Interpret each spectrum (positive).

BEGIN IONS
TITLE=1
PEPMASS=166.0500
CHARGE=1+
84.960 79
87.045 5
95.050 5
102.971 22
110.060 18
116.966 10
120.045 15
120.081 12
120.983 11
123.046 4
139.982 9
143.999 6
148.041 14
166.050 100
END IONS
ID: Ion formula C8H8NO3+; adduct and structure open. A better scan would help confirm this. Observed at 1.4 min.

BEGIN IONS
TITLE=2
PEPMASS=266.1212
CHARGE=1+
147.044 42 C9H7O2+
148.047 5
204.102 100 C12H14NO2+ (C2H6S lost)
205.105 16
END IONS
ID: Likely formula C14H20NO2S ([M]+, ion C14H20NO2S+). Observed at 1.3 min.
Candidates for C14H20NO2S [M]+, with the chance of each: C[S+](C)CCCNC(=O)C=Cc1ccc(O)cc1 (in silico): 0.24; other: 0.76

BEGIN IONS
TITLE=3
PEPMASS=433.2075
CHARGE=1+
83.051 7
111.044 17 C6H7O2+
155.070 100 C8H11O3+
156.074 10
173.083 23
217.107 15 C10H17O5+
389.186 10
433.207 39 C20H33O10+ (precursor)
END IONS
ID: [2M+H]+ of C10H16O5; best candidate, uncertain: Lactone G (AA-DEG), O=C1CCCCC(=O)OCCOCCO1. This ion alone may not settle the call. Observed at 1.3 min.

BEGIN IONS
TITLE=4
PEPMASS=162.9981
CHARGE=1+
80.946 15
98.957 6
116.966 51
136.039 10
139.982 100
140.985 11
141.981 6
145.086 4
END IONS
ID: Reads as inorganic or metal-containing ion. Observed at 1.4 min.

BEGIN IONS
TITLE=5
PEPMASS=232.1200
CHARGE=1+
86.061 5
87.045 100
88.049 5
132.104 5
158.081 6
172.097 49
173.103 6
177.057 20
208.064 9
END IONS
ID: Fragments with one fitting formula: 158.081 C7H12NO3+, 87.045 C4H7O2+, 86.061 C4H8NO+. Observed at 1.4 min.

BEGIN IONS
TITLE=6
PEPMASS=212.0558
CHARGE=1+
85.029 5 C4H5O2+
88.077 9
130.086 16
134.025 5 C7H4NO2+ (C2H6O3 lost)
138.055 13 C7H8NO2+ (C2H2O3 lost)
151.028 10
158.998 6
164.037 26
166.050 63 C8H8NO3+ (CH2O2 lost)
167.056 9
167.072 7
179.021 16 C8H5NO4+•
194.045 100 C9H8NO4+ (H2O lost)
195.048 11
END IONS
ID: Likely formula C9H9NO5 ([M+H]+, ion C9H10NO5+). A better scan would help confirm this. Observed at 1.3 min.
Candidates for C9H9NO5 [M+H]+, with the chance of each: DIMBOA, COc1ccc2c(c1)OC(O)C(=O)N2O: 0.45; N-hydroxy-N-(2-hydroxy-4-methoxyphenyl)-2-oxoacetamide, COc1ccc(N(O)C(=O)C=O)c(O)c1: 0.04; other: 0.51

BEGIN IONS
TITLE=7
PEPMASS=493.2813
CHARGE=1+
84.081 4 C5H10N+
98.097 10 C6H12N+
100.076 7 C5H10NO+
112.112 7 C7H14N+
113.071 2 C5H9N2O+
119.049 11 C8H7O+
120.057 7 C8H8O+•
129.139 5 C7H17N2+
155.118 26 C8H15N2O+
156.121 2
169.133 2 C9H17N2O+
212.176 4 C11H22N3O+
214.191 6 C11H24N3O+
229.202 13 C11H25N4O+
251.070 16 C16H11O3+
252.074 3
253.086 3 C16H13O3+
265.086 41 C17H13O3+
266.089 8
269.081 2 C16H13O4+
322.144 6 C20H20NO3+
419.197 3 C25H27N2O4+ (C3H10N2 lost)
450.239 6 C26H32N3O4+ (C2H5N lost)
464.255 9 C27H34N3O4+ (CH3N lost)
465.257 3
476.254 4 C28H34N3O4+ (NH3 lost)
477.256 2
493.281 100 C28H37N4O4+ (precursor)
END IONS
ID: Tentatively O=C1C2c3cc(ccc3OC2c2ccc(O)cc2)C2CC(O)=NCCCN1CCCCNCCCN2 or a related isomer (C28H36N4O4, [M+H]+). Likely class: 2-arylbenzofuran flavonoids. Observed at 1.4 min.
Candidates for C28H36N4O4 [M+H]+, with the chance of each: O=C1C2c3cc(ccc3OC2c2ccc(O)cc2)C2CC(O)=NCCCN1CCCCNCCCN2: 0.35; O=C1CC2NCCCNCCCCN(CCCN1)C(=O)C=Cc1ccc(O)c(c1)Oc1ccc2cc1: 0.12; O=C1CC2NCCCNCCCCN(CCCN1)C(=O)C1c3c(cccc32)OC1c1ccc(O)cc1: 0.11; O=C1CC2NCCCCNCCCN(CCCN1)C(=O)C1c3cc2ccc3OC1c1ccc(O)cc1: 0.06; other: 0.36

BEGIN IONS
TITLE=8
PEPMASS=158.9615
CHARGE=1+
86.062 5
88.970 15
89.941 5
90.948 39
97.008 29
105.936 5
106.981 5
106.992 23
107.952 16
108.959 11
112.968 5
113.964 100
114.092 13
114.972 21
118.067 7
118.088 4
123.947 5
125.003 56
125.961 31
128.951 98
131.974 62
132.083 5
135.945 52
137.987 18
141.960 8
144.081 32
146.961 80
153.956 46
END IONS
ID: Reads as inorganic or metal-containing ion. Observed at 1.3 min.

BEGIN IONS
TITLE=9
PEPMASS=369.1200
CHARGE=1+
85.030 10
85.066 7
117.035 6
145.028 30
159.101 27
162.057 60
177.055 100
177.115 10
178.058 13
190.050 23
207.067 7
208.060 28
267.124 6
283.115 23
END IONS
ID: Tentative composition C17H21O9+. Observed at 1.4 min.

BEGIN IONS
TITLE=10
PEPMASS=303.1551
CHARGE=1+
86.061 9
113.060 16 C6H9O2+ from *C(=O)C=C(C)CCO
114.055 24 C5H8NO2+
131.082 100 C5H11N2O2+
132.085 6
173.092 47 C7H13N2O3+
174.096 4
191.106 10
END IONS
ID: Likely CC(=O)NC(CCCN(O)C(=O)C=C(C)CCO)C(=O)O (C13H22N2O6, [M+H]+). Observed at 1.3 min.
Candidates for C13H22N2O6 [M+H]+, with the chance of each: CC(=O)NC(CCCN(O)C(=O)C=C(C)CCO)C(=O)O: 0.71; other: 0.29

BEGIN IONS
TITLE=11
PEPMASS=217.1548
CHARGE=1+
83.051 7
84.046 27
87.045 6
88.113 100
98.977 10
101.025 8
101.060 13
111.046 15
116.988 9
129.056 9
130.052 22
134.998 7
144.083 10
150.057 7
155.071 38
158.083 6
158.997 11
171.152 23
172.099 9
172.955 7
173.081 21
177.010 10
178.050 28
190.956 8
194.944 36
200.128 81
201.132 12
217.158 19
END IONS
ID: Likely formula C10H20N2O3 ([M+H]+, ion C10H21N2O3+). Observed at 1.3 min.

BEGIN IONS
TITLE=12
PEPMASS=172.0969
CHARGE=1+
83.050 8 C5H7O+ (C3H7NO2 lost)
86.061 5 C4H8NO+ (C4H6O2 lost)
87.045 100 C4H7O2+ (C4H7NO lost)
88.049 4
89.071 11
100.112 8 C6H14N+ (C2O3 lost)
101.061 10
111.044 16 C6H7O2+ (C2H7NO lost)
128.144 4
129.031 5
129.057 11
130.967 5
148.977 14
149.940 10
155.070 18 C8H11O3+ (NH3 lost)
156.070 5
172.097 28 C8H14NO3+ (precursor)
END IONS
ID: Tentative composition C8H14NO3+. A better scan would help confirm this. Observed at 1.3 min.

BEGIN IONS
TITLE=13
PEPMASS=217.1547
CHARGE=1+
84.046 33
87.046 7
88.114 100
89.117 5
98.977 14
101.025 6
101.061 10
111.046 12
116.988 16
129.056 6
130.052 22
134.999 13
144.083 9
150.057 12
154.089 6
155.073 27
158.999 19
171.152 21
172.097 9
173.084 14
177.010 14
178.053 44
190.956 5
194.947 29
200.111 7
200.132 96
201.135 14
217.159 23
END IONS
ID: Ion formula C10H21N2O3+; adduct and structure open. A better scan would help confirm this. Much of the strong signal is not assigned to this ion. Observed at 1.4 min.

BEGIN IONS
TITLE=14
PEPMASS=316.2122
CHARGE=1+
84.082 4
85.030 8
88.027 3
99.046 3
102.092 58 C5H12NO+
115.040 5
115.946 3
121.066 5 C8H9O+
123.119 16
145.051 4
159.067 16 C10H9NO+•
176.094 16
187.080 3
216.123 63 C10H18NO4+
316.212 100 C16H30NO5+ (precursor)
END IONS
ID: Ion formula C16H30NO5+; adduct and structure open. A better scan would help confirm this. Observed at 1.4 min.
Candidates for C16H29NO5 [M+H]+, with the chance of each: COC(=O)CCC(=O)OCCN1C(C)(C)CC(O)CC1(C)C: 0.19; CC1(C)CC(O)CC(C)(C)N1CCOC(=O)CCCC(=O)O (in silico): 0.05; C=C(CC(=O)OC)OOCCN1C(C)(C)CC(O)CC1(C)C: 0.05; COC(=O)CCC(=O)OCCN1C(C)(C)CCC(O)C1(C)C: 0.04; other: 0.67

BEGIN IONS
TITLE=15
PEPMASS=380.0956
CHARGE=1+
97.030 2
185.044 5
207.048 2 C5H12NaO7+
218.046 18 C11H8NO4+
219.049 3
237.125 2
292.291 2
333.204 2
347.752 2
380.095 100 C15H19NNaO9+ (precursor)
END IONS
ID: Likely formula C15H19NO9 ([M+Na]+, ion C15H19NNaO9+). A better scan would help confirm this. Observed at 1.4 min.
Candidates for C15H19NO9 [M+Na]+, with the chance of each: cyclo-dopa 5-O-glucoside, O=C(O)C1Cc2cc(OC3OC(CO)C(O)C(O)C3O)c(O)cc2N1: 0.10; O=C(C=Cc1ccc(O)c(O)c1)NOC1OC(CO)C(O)C(O)C1O (in silico): 0.04; other: 0.86

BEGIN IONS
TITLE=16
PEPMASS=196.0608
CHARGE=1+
122.060 5 C7H8NO+ (C2H2O3 lost)
130.088 4
140.071 19 C7H10NO2+ (C2O2 lost)
150.055 72 C8H8NO2+ (CH2O2 lost)
151.059 8
177.055 6
178.050 100 C9H8NO3+ (H2O lost)
179.053 14
196.061 12 C9H10NO4+ (precursor)
END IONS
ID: Likely formula C9H9NO4 ([M+H]+, ion C9H10NO4+). A better scan would help confirm this. Observed at 1.3 min.

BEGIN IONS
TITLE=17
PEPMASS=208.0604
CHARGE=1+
137.049 7
149.062 6
162.055 100 C9H8NO2+ (CH2O2 lost)
163.029 4
163.059 14
165.044 8
178.050 18 C9H8NO3+ (CH2O lost)
180.066 27 C9H10NO3+ (CO lost)
183.055 4
184.972 8
190.050 10 C10H8NO3+ (H2O lost)
193.037 9
208.061 19 C10H10NO4+ (precursor)
END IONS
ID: Likely formula C10H9NO4 ([M+H]+, ion C10H10NO4+). Observed at 1.3 min.

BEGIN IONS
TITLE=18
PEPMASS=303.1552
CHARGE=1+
86.061 8 C4H8NO+
113.060 17 C6H9O2+ from *C(=O)C=C(C)CCO
114.055 23 C5H8NO2+
131.082 100 C5H11N2O2+
132.085 6
155.082 5 C7H11N2O2+
173.092 48 C7H13N2O3+
174.096 4
191.103 10 C7H15N2O4+ from *N(O)CCCC(NC(C)=O)C(=O)O
END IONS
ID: Likely CC(=O)NC(CCCN(O)C(=O)C=C(C)CCO)C(=O)O (C13H22N2O6, [M+H]+). Observed at 1.4 min.
Candidates for C13H22N2O6 [M+H]+, with the chance of each: CC(=O)NC(CCCN(O)C(=O)C=C(C)CCO)C(=O)O: 0.71; other: 0.29

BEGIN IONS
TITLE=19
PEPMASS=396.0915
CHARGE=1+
82.031 1
88.041 2
105.947 1
127.088 2
132.142 1
180.066 9 C9H10NO3+
185.042 9 C6H10NaO5+
217.082 11
219.816 1
234.037 16 C9H9NNaO5+
235.043 2
311.164 2
396.091 100 C15H19NNaO10+ (precursor)
END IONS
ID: Tentatively DIMBOA + O-Hex, COc1ccc2c(c1)OC(OC1OC(CO)C(O)C(O)C1O)C(=O)N2O or a related isomer (C15H19NO10, [M+Na]+). A better scan would help confirm this. Observed at 1.3 min.
Candidates for C15H19NO10 [M+Na]+, with the chance of each: DIMBOA + O-Hex, COc1ccc2c(c1)OC(OC1OC(CO)C(O)C(O)C1O)C(=O)N2O: 0.61; COc1ccc2c(c1)OC(O)C(=O)N2OC1OC(CO)C(O)C(O)C1O: 0.03; other: 0.36

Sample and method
Source: Zea mays
Instrument: Q-Exactive
This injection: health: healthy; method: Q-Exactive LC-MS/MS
Project: 3D-Maize I
